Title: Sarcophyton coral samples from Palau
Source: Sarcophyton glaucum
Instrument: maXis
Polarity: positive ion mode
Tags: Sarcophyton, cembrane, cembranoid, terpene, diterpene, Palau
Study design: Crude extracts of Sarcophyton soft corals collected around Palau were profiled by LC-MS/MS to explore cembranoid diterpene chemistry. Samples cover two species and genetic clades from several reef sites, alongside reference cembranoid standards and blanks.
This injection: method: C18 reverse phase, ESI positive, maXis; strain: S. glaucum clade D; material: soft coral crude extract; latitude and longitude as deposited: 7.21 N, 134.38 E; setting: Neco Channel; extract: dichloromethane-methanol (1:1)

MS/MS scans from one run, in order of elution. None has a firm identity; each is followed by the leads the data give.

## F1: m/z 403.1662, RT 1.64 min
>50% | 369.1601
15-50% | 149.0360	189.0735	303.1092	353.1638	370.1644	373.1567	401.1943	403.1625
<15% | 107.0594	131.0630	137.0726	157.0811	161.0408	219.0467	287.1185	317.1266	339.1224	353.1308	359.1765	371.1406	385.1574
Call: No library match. No confident formula. Precursor loses CO2 to 359.1765.

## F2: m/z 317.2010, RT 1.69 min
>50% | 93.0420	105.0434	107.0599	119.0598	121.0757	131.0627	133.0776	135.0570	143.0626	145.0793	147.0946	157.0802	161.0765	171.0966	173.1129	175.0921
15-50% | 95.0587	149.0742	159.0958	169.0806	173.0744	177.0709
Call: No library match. No confident formula. Small ions: 119.0598 C7H7N2+, 107.0599 C6H7N2+.

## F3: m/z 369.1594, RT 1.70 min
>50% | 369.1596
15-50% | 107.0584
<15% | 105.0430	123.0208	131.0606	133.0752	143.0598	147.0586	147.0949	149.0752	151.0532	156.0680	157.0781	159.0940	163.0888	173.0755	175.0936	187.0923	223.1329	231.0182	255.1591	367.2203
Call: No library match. No confident formula. Small ions: 143.0598 C9H7N2+.

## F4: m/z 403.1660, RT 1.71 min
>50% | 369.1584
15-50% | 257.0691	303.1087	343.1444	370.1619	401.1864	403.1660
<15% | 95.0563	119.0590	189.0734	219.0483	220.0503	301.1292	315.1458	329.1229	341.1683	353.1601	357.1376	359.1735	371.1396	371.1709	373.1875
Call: Tentative composition C24H23N2O4+.

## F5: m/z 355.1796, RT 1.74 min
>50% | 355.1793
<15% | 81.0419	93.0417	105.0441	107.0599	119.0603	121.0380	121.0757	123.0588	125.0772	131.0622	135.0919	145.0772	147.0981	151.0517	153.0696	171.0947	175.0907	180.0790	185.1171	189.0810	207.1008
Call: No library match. No confident formula. Small ions: 135.0919 C8H11N2+, 119.0603 C7H7N2+, 107.0599 C6H7N2+.

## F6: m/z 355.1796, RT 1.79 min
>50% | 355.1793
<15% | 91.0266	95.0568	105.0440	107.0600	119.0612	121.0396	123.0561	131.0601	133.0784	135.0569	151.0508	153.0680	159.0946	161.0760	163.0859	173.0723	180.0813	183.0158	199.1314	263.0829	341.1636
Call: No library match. No confident formula. Small ions: 107.0600 C6H7N2+.

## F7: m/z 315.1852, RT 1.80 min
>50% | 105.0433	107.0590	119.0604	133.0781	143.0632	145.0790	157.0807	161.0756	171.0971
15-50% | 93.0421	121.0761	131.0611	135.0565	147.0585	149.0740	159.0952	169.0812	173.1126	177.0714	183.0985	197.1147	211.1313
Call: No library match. No confident formula. Small ions: 119.0604 C7H7N2+.

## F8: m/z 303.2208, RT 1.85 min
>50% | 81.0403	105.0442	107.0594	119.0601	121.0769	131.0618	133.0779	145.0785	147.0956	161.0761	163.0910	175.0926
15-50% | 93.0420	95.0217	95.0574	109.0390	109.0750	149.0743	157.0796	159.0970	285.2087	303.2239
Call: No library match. No confident formula. Precursor loses H2O to 285.2087.
